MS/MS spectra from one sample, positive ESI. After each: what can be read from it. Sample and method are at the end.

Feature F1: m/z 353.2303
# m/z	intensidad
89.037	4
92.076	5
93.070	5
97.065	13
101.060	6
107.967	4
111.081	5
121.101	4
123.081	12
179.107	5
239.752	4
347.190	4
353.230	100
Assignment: Tentative composition C15H33N2O7+. This ion alone may not settle the call. Eluted at 261 s.
Peaks: m/z 353.230 C15H33N2O7+ (precursor); m/z 179.107 C11H15O2+; m/z 123.081 C8H11O+; m/z 121.101 C9H13+; m/z 111.081 C7H11O+; m/z 101.060 C5H9O2+; m/z 97.065 C6H9O+; m/z 93.070 C7H9+

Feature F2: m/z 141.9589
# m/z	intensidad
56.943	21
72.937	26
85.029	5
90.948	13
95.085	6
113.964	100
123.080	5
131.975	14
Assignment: Reads as inorganic or metal-containing ion. Eluted at 276 s.

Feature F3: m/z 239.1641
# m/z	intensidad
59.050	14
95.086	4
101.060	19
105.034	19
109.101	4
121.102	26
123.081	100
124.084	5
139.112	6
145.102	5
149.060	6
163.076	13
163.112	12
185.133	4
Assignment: Likely formula C14H22O3 ([M+H]+, ion C14H23O3+). Eluted at 267 s.
Peaks: m/z 185.133 C14H17+ (3 H2O lost); m/z 163.112 C11H15O+ (C3H8O2 lost); m/z 145.102 C11H13+ (C3H10O3 lost); m/z 139.112 C9H15O+; m/z 123.081 C8H11O+; m/z 121.102 C9H13+; m/z 109.101 C8H13+; m/z 105.034 C7H5O+; m/z 101.060 C5H9O2+; m/z 95.086 C7H11+; m/z 59.050 C3H7O+

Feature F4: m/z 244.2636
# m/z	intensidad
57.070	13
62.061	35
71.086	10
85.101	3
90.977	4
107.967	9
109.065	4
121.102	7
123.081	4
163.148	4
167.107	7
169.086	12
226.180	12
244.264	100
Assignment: Likely formula C15H33NO ([M+H]+, ion C15H34NO+). Eluted at 280 s.

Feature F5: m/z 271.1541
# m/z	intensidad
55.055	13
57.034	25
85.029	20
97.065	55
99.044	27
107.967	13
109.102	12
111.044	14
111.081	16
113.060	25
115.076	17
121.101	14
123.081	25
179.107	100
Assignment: Likely formula C14H22O5 ([M+H]+, ion C14H23O5+). Eluted at 240 s.
Peaks: m/z 179.107 C11H15O2+ (C3H8O3 lost); m/z 123.081 C8H11O+; m/z 121.101 C9H13+; m/z 115.076 C6H11O2+; m/z 113.060 C6H9O2+; m/z 111.081 C7H11O+; m/z 111.044 C6H7O2+; m/z 109.102 C8H13+; m/z 99.044 C5H7O2+; m/z 97.065 C6H9O+; m/z 85.029 C4H5O2+; m/z 57.034 C3H5O+; m/z 55.055 C4H7+

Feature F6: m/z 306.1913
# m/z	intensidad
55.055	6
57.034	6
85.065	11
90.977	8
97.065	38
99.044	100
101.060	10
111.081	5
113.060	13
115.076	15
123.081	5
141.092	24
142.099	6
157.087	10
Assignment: Likely formula C14H24O6 ([M+NH4]+, ion C14H28NO6+). Eluted at 258 s.
Peaks: m/z 157.087 C8H13O3+; m/z 141.092 C8H13O2+; m/z 123.081 C8H11O+; m/z 115.076 C6H11O2+; m/z 113.060 C6H9O2+; m/z 111.081 C7H11O+; m/z 101.060 C5H9O2+; m/z 99.044 C5H7O2+; m/z 97.065 C6H9O+; m/z 85.065 C5H9O+; m/z 57.034 C3H5O+; m/z 55.055 C4H7+

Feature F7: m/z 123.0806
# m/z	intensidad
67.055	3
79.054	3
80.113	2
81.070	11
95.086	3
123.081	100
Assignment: Likely formula C8H10O ([M+H]+, ion C8H11O+). Eluted at 234 s.
Possible structures for C8H10O [M+H]+ (probability): 2-Phenylethanol, OCCc1ccccc1, p=5%; 2-Methylbenzyl alcohol, Cc1ccccc1CO, p=4%; 2,6-Xylenol, Cc1cccc(C)c1O, p=4%; 1-Phenylethanol, CC(O)c1ccccc1, p=3%; something else, p=84%
Peaks: m/z 123.081 C8H11O+ (precursor); m/z 95.086 C7H11+ (CO lost); m/z 81.070 C6H9+ (C2H2O lost); m/z 79.054 C6H7+ (C2H4O lost); m/z 67.055 C5H7+ (C3H4O lost)

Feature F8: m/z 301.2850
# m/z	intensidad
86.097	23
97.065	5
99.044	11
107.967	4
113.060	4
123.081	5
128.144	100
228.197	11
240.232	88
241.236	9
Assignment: Tentative composition C17H37N2O2+. Eluted at 270 s.
Peaks: m/z 240.232 C15H30NO+ (C2H7NO lost); m/z 228.197 C13H26NO2+ (C4H11N lost); m/z 128.144 C8H18N+; m/z 123.081 C8H11O+; m/z 113.060 C6H9O2+; m/z 99.044 C5H7O2+; m/z 97.065 C6H9O+; m/z 86.097 C5H12N+

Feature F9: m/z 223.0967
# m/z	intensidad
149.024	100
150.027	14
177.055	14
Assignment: [M+H]+ of C12H14O4, probably Diethyl phthalate, CCOC(=O)c1ccccc1C(=O)OCC. Eluted at 276 s.
Possible structures for C12H14O4 [M+H]+ (probability): Diethyl phthalate, CCOC(=O)c1ccccc1C(=O)OCC, p=86%; something else, p=14%
Peaks: m/z 177.055 C10H9O3+ (C2H6O lost); m/z 149.024 C8H5O3+ (C4H10O lost)

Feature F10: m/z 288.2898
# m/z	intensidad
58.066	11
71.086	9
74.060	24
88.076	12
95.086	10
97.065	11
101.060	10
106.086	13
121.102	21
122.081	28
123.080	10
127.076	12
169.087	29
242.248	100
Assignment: Tentative composition C17H38NO2+. Eluted at 271 s.
Peaks: m/z 242.248 C15H32NO+ (C2H6O lost); m/z 121.102 C9H13+; m/z 106.086 C4H12NO2+; m/z 101.060 C5H9O2+; m/z 97.065 C6H9O+; m/z 95.086 C7H11+; m/z 88.076 C4H10NO+; m/z 74.060 C3H8NO+; m/z 71.086 C5H11+; m/z 58.066 C3H8N+

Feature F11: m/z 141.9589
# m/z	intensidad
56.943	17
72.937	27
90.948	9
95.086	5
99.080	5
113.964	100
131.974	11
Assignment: Reads as iron adduct ion (FeC3H4NO2+). Eluted at 233 s.

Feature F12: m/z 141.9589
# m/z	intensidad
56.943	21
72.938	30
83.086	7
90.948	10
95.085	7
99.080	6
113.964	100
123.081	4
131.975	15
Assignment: Reads as iron adduct ion (FeC3H4NO2+). Eluted at 253 s.

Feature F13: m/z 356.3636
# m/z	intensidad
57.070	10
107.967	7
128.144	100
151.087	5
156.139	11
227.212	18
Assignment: Tentative composition C21H46N3O+. Eluted at 292 s.
Peaks: m/z 227.212 C13H27N2O+; m/z 156.139 C9H18NO+; m/z 128.144 C8H18N+; m/z 57.070 C4H9+

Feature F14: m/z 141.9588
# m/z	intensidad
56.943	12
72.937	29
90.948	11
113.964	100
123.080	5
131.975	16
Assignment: Reads as inorganic or metal-containing ion. Eluted at 307 s.

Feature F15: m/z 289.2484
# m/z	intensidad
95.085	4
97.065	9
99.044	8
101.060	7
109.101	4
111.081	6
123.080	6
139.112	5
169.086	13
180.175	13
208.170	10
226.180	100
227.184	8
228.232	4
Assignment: Fragments with one fitting formula: 101.060 C5H9O2+. Tentative formulas, best first: C15H33N2O3+ (score 0.45, explains 89%). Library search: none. Eluted at 237 s.

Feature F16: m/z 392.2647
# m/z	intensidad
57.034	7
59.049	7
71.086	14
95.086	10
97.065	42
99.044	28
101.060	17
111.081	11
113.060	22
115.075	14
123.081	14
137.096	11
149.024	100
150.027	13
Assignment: Likely formula C19H34O7 ([M+NH4]+, ion C19H38NO7+). Eluted at 240 s.
Peaks: m/z 149.024 C8H5O3+; m/z 137.096 C9H13O+; m/z 123.081 C8H11O+; m/z 115.075 C6H11O2+; m/z 113.060 C6H9O2+; m/z 111.081 C7H11O+; m/z 101.060 C5H9O2+; m/z 99.044 C5H7O2+; m/z 97.065 C6H9O+; m/z 95.086 C7H11+; m/z 71.086 C5H11+; m/z 59.049 C3H7O+; m/z 57.034 C3H5O+

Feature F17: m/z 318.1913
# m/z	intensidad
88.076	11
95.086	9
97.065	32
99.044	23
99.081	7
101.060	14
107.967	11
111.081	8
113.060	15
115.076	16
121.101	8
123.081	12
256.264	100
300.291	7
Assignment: Likely formula C15H24O6 ([M+NH4]+, ion C15H28NO6+). This scan alone may not settle the call. Eluted at 272 s.
Peaks: m/z 123.081 C8H11O+; m/z 121.101 C9H13+; m/z 115.076 C6H11O2+; m/z 113.060 C6H9O2+; m/z 111.081 C7H11O+; m/z 101.060 C5H9O2+; m/z 99.081 C6H11O+; m/z 99.044 C5H7O2+; m/z 97.065 C6H9O+; m/z 95.086 C7H11+

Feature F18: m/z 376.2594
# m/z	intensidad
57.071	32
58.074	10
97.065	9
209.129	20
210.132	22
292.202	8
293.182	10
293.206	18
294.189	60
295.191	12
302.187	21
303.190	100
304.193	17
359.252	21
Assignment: The ion is C21H34N3O3+. This scan alone may not settle the call. Some main peaks are unassigned, so the spectrum may be mixed. Eluted at 294 s.

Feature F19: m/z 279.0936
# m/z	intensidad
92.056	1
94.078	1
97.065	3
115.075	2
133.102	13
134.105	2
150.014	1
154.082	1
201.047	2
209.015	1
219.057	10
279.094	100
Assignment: The ion is C18H16OP+. Eluted at 262 s.

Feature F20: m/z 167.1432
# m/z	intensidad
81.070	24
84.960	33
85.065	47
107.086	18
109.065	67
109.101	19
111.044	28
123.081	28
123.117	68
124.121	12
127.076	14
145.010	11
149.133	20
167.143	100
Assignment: Likely formula C11H18O ([M+H]+, ion C11H19O+). Eluted at 235 s.
Possible structures for C11H18O [M+H]+ (probability): 2,6,6-Trimethyl-1-cyclohexene-1-acetaldehyde, CC1=C(CC=O)C(C)(C)CCC1, p=29%; 3-methyl-6-prop-1-en-2-ylcycloheptan-1-one, C=C(C)C1CCC(C)CC(=O)C1, p=5%; 1,6,7,7-tetramethylbicyclo[2.2.1]heptan-2-one, CC1CC2CC(=O)C1(C)C2(C)C, p=4%; CC(C)=CC1C(CC=O)C1(C)C, p=4%; 1,4,7,7-tetramethylbicyclo[2.2.1]heptan-2-one, CC12CCC(C)(C(=O)C1)C2(C)C, p=3%; something else, p=55%
Peaks: m/z 167.143 C11H19O+ (precursor); m/z 149.133 C11H17+ (H2O lost); m/z 123.117 C9H15+ (C2H4O lost); m/z 123.081 C8H11O+ (C3H8 lost); m/z 109.101 C8H13+ (C3H6O lost); m/z 109.065 C7H9O+ (C4H10 lost); m/z 107.086 C8H11+ (C3H8O lost); m/z 85.065 C5H9O+ (C6H10 lost); m/z 81.070 C6H9+ (C5H10O lost)

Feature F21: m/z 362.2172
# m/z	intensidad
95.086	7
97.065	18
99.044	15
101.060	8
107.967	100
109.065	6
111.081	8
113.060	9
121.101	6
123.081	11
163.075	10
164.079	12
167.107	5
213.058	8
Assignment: Tentative composition C17H32NO7+. This scan alone may not settle the call. Some main peaks are unassigned, so the spectrum may be mixed. Eluted at 308 s.

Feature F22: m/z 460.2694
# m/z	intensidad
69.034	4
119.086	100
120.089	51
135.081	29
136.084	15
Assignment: Fragments with one fitting formula: 135.081 C9H11O+, 119.086 C9H11+. Formula: undetermined. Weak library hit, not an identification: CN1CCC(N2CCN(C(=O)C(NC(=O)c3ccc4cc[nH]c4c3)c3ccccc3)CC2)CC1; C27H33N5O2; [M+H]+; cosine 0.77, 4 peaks. Eluted at 305 s.

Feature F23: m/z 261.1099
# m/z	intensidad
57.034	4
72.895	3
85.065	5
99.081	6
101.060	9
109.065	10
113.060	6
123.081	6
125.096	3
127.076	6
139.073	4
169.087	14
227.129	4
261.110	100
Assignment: Likely formula C13H18O4 ([M+Na]+, ion C13H18NaO4+). This scan alone may not settle the call. Eluted at 242 s.
Peaks: m/z 261.110 C13H18NaO4+ (precursor); m/z 169.087 C9H13O3+ (C4H5NaO lost); m/z 139.073 C6H12NaO2+; m/z 127.076 C7H11O2+; m/z 125.096 C8H13O+; m/z 123.081 C8H11O+; m/z 113.060 C6H9O2+; m/z 109.065 C7H9O+; m/z 101.060 C5H9O2+; m/z 99.081 C6H11O+; m/z 85.065 C5H9O+; m/z 57.034 C3H5O+

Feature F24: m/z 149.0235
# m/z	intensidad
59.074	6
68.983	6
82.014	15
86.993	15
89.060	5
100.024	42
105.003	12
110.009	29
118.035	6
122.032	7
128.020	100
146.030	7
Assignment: The ion is C8H5O3+. This scan alone may not settle the call. Some main peaks are unassigned, so the spectrum may be mixed. Eluted at 275 s.

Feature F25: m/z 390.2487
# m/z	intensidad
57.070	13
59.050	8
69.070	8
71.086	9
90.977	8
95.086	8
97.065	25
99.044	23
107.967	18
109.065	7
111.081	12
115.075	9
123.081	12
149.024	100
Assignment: Tentative composition C19H36NO7+. Eluted at 305 s.
Peaks: m/z 149.024 C8H5O3+; m/z 123.081 C8H11O+; m/z 115.075 C6H11O2+; m/z 111.081 C7H11O+; m/z 109.065 C7H9O+; m/z 99.044 C5H7O2+; m/z 97.065 C6H9O+; m/z 95.086 C7H11+; m/z 71.086 C5H11+; m/z 69.070 C5H9+; m/z 59.050 C3H7O+; m/z 57.070 C4H9+

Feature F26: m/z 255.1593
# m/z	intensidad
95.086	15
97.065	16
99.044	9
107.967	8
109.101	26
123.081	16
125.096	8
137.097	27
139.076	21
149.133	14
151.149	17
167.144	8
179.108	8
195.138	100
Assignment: Likely formula C14H22O4 ([M+H]+, ion C14H23O4+). Eluted at 263 s.
Peaks: m/z 195.138 C12H19O2+ (C2H4O2 lost); m/z 179.108 C11H15O2+ (C3H8O2 lost); m/z 167.144 C11H19O+ (C3H4O3 lost); m/z 151.149 C11H19+; m/z 149.133 C11H17+; m/z 139.076 C8H11O2+; m/z 137.097 C9H13O+; m/z 125.096 C8H13O+; m/z 123.081 C8H11O+; m/z 109.101 C8H13+; m/z 99.044 C5H7O2+; m/z 97.065 C6H9O+; m/z 95.086 C7H11+

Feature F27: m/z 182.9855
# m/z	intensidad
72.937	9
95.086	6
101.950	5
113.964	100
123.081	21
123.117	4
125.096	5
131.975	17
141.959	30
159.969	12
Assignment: Reads as inorganic or metal-containing ion. Eluted at 256 s.

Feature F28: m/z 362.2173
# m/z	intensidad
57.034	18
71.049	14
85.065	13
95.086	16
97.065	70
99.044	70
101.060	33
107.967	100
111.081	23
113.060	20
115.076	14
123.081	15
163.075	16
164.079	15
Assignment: Tentative composition C17H32NO7+. Eluted at 287 s.
Peaks: m/z 163.075 C10H11O2+; m/z 123.081 C8H11O+; m/z 115.076 C6H11O2+; m/z 113.060 C6H9O2+; m/z 111.081 C7H11O+; m/z 101.060 C5H9O2+; m/z 99.044 C5H7O2+; m/z 97.065 C6H9O+; m/z 95.086 C7H11+; m/z 85.065 C5H9O+; m/z 71.049 C4H7O+; m/z 57.034 C3H5O+

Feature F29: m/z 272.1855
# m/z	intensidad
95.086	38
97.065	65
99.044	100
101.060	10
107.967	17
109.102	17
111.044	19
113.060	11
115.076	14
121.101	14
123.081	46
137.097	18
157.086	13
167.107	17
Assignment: Tentative composition C14H26NO4+. This ion alone may not settle the call. Eluted at 260 s.
Peaks: m/z 167.107 C10H15O2+; m/z 157.086 C8H13O3+; m/z 137.097 C9H13O+; m/z 123.081 C8H11O+; m/z 121.101 C9H13+; m/z 115.076 C6H11O2+; m/z 113.060 C6H9O2+; m/z 111.044 C6H7O2+; m/z 109.102 C8H13+; m/z 101.060 C5H9O2+; m/z 99.044 C5H7O2+; m/z 97.065 C6H9O+; m/z 95.086 C7H11+

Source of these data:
Source: Homo sapiens
Instrument: Q Exactive
Sample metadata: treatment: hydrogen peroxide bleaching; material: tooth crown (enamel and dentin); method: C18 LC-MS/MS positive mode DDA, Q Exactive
Study: phase 3 300 human teeth samples
Repository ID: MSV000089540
